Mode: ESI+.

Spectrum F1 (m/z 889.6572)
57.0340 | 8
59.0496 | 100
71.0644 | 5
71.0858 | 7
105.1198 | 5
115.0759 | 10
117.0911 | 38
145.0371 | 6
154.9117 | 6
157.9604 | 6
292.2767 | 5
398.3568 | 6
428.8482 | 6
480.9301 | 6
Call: By mass alone: 117.0911 C6H13O2+, 115.0759 C6H11O2+, 71.0858 C5H11+, 59.0496 C3H7O+, 57.0340 C3H5O+. Retention 9.2 min.

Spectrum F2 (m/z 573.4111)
51.2931 | 4
52.3881 | 5
57.3368 | 4
58.7217 | 5
60.3562 | 5
103.2653 | 6
117.2827 | 6
154.6578 | 6
292.5910 | 6
317.1725 | 100 [C17H26NaO4+]
573.4153 | 12 [precursor]
Call: Likely formula C33H58O6 ([M+Na]+, ion C33H58NaO6+). Another ion of the same compound would help confirm this. (p = 0.77). Retention 9.4 min.

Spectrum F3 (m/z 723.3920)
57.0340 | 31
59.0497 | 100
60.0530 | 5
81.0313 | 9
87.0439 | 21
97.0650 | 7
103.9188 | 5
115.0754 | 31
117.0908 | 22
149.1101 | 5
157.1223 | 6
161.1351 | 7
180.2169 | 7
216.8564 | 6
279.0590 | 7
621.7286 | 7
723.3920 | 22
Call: By mass alone: 157.1223 C9H17O2+, 115.0754 C6H11O2+, 97.0650 C6H9O+, 87.0439 C4H7O2+, 59.0497 C3H7O+, 57.0340 C3H5O+. Retention 9.1 min.

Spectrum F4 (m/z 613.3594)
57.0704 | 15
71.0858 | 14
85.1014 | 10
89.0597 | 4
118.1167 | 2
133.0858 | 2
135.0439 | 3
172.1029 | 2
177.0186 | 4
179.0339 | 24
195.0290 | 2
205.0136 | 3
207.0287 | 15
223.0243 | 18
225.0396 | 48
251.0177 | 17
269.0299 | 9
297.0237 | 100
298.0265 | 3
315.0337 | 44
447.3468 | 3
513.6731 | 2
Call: Formula candidates: C32H53O11+, score 0.29. By mass alone: 85.1014 C6H13+, 71.0858 C5H11+, 57.0704 C4H9+. Retention 9.1 min.

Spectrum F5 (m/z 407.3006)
54.9738 | 3
57.0340 | 9 [C3H5O+]
59.0496 | 100 [C3H7O+]
69.0701 | 6 [C5H9+]
81.0702 | 8 [C6H9+]
87.0442 | 12 [C4H7O2+]
95.0855 | 20 [C7H11+]
99.0806 | 5 [C6H11O+]
108.0862 | 6
109.1013 | 5 [C8H13+]
115.0759 | 8 [C6H11O2+]
117.0907 | 19 [C6H13O2+]
149.1334 | 7 [C11H17+]
211.8716 | 5
387.9962 | 5
Call: Tentative composition C21H43O7+. (p = 0.64). Retention 9.2 min.
Chance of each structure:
  PPG (7), CC(O)COC(C)COC(C)COC(C)COC(C)COC(C)COC(C)CO as [M+H-H2O]+ (21%)
  C=CCOCC(C)OCC(C)OCC(C)OCC(C)OCC(C)OCC(C)O as [M+H]+ (12%)
  other (67%)

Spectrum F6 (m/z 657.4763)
57.0339 | 8 [C3H5O+]
57.0704 | 8 [C4H9+]
59.0496 | 100 [C3H7O+]
71.0858 | 10 [C5H11+]
81.0700 | 5 [C6H9+]
85.1014 | 18 [C6H13+]
87.0442 | 7 [C4H7O2+]
89.0597 | 7 [C4H9O2+]
97.1012 | 6 [C7H13+]
99.0806 | 5 [C6H11O+]
100.0131 | 4
106.1135 | 4
117.0914 | 31 [C6H13O2+]
171.1163 | 5 [C13H15+]
175.1317 | 4
221.1364 | 5
397.0760 | 5
543.3224 | 5
606.3116 | 6
Call: [M+H]+ of C33H68O12; best candidate, uncertain: PPG (11), CC(O)COC(C)COC(C)COC(C)COC(C)COC(C)COC(C)COC(C)COC(C)COC(C)COC(C)CO. (p = 0.65). Retention 9.2 min.
Chance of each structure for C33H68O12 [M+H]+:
  PPG (11), CC(O)COC(C)COC(C)COC(C)COC(C)COC(C)COC(C)COC(C)COC(C)COC(C)COC(C)CO (65%)
  other (35%)

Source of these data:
Instrument: Q Exactive
This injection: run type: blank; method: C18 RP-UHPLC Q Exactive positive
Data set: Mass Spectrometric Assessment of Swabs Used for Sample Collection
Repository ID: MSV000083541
